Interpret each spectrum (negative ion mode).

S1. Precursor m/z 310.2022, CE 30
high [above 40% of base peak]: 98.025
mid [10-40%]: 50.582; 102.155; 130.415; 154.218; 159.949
Tentative composition C17H28NO4-. This scan alone may not settle the call. Much of the strong signal is not assigned to this ion. Elutes at 1115 s.

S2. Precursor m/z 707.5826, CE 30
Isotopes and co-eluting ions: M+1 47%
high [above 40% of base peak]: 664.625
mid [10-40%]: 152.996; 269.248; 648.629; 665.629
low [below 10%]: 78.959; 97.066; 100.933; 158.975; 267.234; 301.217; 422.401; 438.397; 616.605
Tentative composition C43H79O7-. Much of the strong signal is not assigned to this ion. Elutes at 1116 s.

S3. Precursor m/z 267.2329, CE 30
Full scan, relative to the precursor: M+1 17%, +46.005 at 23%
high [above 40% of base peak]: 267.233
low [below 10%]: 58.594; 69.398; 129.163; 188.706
Ion formula C17H31O2-; adduct and structure open. This scan alone may not settle the call. Elutes at 1116 s.

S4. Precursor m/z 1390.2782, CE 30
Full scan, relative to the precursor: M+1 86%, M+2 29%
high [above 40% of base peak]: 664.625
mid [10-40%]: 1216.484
Tentative composition C86H169N2O10-. This ion alone may not settle the call. Much of the strong signal is not assigned to this ion. Elutes at 1116 s.

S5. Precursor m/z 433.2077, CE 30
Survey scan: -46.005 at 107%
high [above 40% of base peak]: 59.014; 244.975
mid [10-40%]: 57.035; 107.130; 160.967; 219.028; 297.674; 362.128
Tentative composition C20H33O10-. This scan alone may not settle the call. Much of the strong signal is not assigned to this ion. Elutes at 1116 s.

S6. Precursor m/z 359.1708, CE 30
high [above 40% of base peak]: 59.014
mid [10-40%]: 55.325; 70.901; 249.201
Tentative composition C17H27O8-. The spectrum may be mixed. Elutes at 1117 s.
Fragment ions: 59.014: C2H3O2-

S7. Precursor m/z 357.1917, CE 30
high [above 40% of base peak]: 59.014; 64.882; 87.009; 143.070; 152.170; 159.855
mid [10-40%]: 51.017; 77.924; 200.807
Ion formula C18H29O7-; adduct and structure open. This scan alone may not settle the call. Much of the strong signal is not assigned to this ion. The spectrum may be mixed. Elutes at 1117 s.

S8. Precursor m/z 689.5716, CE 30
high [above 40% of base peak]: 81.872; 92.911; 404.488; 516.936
Reads as inorganic or metal-containing ion. Elutes at 1117 s.

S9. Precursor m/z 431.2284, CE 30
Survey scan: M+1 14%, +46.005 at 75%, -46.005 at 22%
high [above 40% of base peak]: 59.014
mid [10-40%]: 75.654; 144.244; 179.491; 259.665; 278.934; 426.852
Ion formula C21H35O9-; adduct and structure open. This scan alone may not settle the call. Much of the strong signal is not assigned to this ion. Elutes at 1117 s.

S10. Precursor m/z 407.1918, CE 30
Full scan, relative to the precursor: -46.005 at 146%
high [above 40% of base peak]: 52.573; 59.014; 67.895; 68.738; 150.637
Tentative composition C18H31O10-. This scan alone may not settle the call. Much of the strong signal is not assigned to this ion. Elutes at 1117 s.

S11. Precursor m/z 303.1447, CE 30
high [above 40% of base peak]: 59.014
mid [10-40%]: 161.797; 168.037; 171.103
Tentative composition C14H23O7-. The spectrum may be mixed. Elutes at 1117 s.
Fragment ions: 59.014: C2H3O2-; 171.103: C9H15O3- loss of C5H8O4

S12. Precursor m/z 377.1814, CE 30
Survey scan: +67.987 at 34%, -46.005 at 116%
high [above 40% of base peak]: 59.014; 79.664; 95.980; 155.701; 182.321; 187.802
Tentative composition C17H29O9-. This scan alone may not settle the call. Much of the strong signal is not assigned to this ion. Elutes at 1117 s.

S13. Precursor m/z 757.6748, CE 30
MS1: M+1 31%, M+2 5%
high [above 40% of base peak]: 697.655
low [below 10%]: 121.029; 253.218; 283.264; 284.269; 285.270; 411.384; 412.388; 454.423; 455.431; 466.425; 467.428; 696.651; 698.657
Ion formula C45H90NO7-; adduct and structure open. What was isolated is the M+1 isotope of that ion. Elutes at 1118 s.

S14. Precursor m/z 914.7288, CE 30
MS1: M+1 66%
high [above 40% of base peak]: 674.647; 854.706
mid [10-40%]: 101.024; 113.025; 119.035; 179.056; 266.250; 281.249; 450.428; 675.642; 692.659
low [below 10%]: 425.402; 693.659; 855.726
Ion formula C52H100NO11-; adduct and structure open. Likely class: Sphingolipids. Elutes at 1118 s.
Fragment ions: 101.024: C4H5O3-; 113.025: C5H5O3-; 119.035: C4H7O4-; 179.056: C6H11O6-; 281.249: C18H33O2-; 674.647: C44H84NO3-

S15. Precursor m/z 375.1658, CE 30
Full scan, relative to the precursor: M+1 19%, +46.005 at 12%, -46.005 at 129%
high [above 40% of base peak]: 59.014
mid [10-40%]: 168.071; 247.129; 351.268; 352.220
Tentative composition C17H27O9-. Elutes at 1118 s.
Fragment ions: 59.014: C2H3O2-

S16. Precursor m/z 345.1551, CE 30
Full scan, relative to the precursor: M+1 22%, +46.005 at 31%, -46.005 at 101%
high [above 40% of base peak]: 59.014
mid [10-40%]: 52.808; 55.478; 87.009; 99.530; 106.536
Ion formula C16H25O8-; adduct and structure open. This scan alone may not settle the call. Elutes at 1118 s.
Fragment ions: 59.014: C2H3O2-; 87.009: C3H3O3-

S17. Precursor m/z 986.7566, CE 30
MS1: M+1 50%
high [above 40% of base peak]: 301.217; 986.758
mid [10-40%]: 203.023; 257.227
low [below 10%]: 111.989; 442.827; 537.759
Tentative composition C59H105NO8P-. Elutes at 1118 s.
Fragment ions: 257.227: C19H29-; 301.217: C20H29O2-; 986.758: precursor
Ranked candidates for C59H106NO8P [M-H]-: CCC=CCC=CCC=CCC=CCC=CCCCC(=O)OC(COC=CCCCCCCCCCCCCCCCCCC)COP(=O)(O)OCCNC(=O)CCCCCCCCCCCCC: 0.11; CCC=CCC=CCC=CCC=CCC=CCCCC(=O)OC(COC=CCCCCCCCCCCCCCCCCCCCC)COP(=O)(O)OCCNC(=O)CCCCCCCCCCC: 0.05; CCC=CCC=CCC=CCC=CCC=CCCCC(=O)OC(COC=CCCCCCCCCCCCCCCCCCCCCCCCCCC)COP(=O)(O)OCCNC(=O)CCCCC: 0.05; CCC=CCC=CCC=CCC=CCC=CCCCC(=O)OC(COC=CCCCCCCCCCCCCCCCCCCCCCCCC)COP(=O)(O)OCCNC(=O)CCCCCCC: 0.04; CCC=CCC=CCC=CCC=CCC=CCCCC(=O)OC(COC=CCCCCCCCCCCCCCCCC)COP(=O)(O)OCCNC(=O)CCCCCCCCCCCCCCC: 0.04; none of these: 0.71

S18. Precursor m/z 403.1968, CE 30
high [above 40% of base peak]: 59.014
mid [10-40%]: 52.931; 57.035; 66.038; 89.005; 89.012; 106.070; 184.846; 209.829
Tentative composition C19H31O9-. This scan alone may not settle the call. The spectrum may be mixed. Elutes at 1118 s.

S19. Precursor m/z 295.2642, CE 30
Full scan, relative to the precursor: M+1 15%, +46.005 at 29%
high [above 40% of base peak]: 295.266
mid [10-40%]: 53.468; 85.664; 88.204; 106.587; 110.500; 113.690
Ion formula C19H35O2-; adduct and structure open. Possibly formed in the source. Elutes at 1118 s.

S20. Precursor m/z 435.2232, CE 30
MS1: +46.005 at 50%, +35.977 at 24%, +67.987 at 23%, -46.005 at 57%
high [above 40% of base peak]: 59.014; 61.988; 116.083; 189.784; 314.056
Tentative composition C20H35O10-. This scan alone may not settle the call. Much of the strong signal is not assigned to this ion. Elutes at 1118 s.

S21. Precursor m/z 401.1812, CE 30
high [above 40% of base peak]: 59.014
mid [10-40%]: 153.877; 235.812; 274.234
Tentative composition C19H29O9-. The spectrum may be mixed. Elutes at 1118 s.
Fragment ions: 59.014: C2H3O2-

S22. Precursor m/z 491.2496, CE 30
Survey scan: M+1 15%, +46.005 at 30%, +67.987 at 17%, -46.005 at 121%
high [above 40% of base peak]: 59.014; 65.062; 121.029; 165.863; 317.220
Tentative composition C23H39O11-. This ion alone may not settle the call. Elutes at 1118 s.
Fragment ions: 59.014: C2H3O2-; 121.029: C7H5O2-

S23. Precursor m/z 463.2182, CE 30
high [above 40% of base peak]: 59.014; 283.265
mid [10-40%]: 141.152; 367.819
Ion formula C21H35O11-; adduct and structure open. This ion alone may not settle the call. The spectrum may be mixed. Elutes at 1118 s.

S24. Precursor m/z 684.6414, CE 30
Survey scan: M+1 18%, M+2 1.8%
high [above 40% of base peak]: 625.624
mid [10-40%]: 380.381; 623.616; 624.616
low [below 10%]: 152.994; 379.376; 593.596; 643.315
Reads as inorganic or metal-containing ion. Elutes at 1119 s.

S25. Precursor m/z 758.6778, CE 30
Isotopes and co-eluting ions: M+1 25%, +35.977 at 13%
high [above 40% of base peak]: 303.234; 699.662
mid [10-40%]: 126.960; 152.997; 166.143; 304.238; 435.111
Tentative composition C45H90NO7-. What was isolated is the M+2 isotope of that ion. Elutes at 1119 s.

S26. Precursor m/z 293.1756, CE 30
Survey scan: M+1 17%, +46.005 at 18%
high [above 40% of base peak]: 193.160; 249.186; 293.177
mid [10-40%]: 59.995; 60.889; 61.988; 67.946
Ion formula C17H25O4-; adduct and structure open. This scan alone may not settle the call. Elutes at 1119 s.
Fragment ions: 193.160: C13H21O- loss of C4H4O3; 249.186: C16H25O2- loss of CO2; 293.177: precursor

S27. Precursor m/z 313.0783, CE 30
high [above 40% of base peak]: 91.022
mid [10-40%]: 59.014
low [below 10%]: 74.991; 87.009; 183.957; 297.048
Formula candidates: C11H21O6S2- (91% of fragment height). If right, neutral C11H22O6S2, [M-H]-. Assuming C11H21O6S2-: fragment formulas: 297.048 C10H17O6S2-, 91.022 C3H7OS-, 59.014 C2H3O2-. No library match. The spectrum may be mixed. Elutes at 1119 s.

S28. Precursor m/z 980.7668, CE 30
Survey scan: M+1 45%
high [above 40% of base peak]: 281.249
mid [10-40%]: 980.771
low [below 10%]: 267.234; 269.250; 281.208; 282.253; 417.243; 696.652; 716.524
Likely formula C57H108NO9P ([M-H]-, ion C57H107NO9P-). Likely class: Glycerophospholipids. Elutes at 1119 s.
Fragment ions: 267.234: C17H31O2-; 281.249: C18H33O2-; 716.524: C39H75NO8P-; 980.771: precursor
Ranked candidates for C57H108NO9P [M-H]-: CCCCCCCCC=CCCCCCCCC(=O)OCC(COP(=O)(O)OCCNC(=O)CCCCCCCCCCCCCCC)OC(=O)CCCCCCCC=CCCCCCCCC: 0.21; none of these: 0.79

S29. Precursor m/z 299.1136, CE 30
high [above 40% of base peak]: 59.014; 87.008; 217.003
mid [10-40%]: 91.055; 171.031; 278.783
Tentative composition C14H19O7-. This scan alone may not settle the call. The spectrum may be mixed. Elutes at 1119 s.
Fragment ions: 59.014: C2H3O2-; 87.008: C3H3O3-; 91.055: C7H7-; 171.031: C7H7O5- loss of C7H12O2

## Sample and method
Source: Caenorhabditis elegans
Acquired on: Thermo Orbitrap ID-X Tribrid
Run details: time: day 1 adult; genotype: wild type; method: negative mode lipidomics, C18; medium: NGM plates with OP50, 51 mM NaCl; material: whole worms (day 1 adults); sample source: C.Elegans tissue
Data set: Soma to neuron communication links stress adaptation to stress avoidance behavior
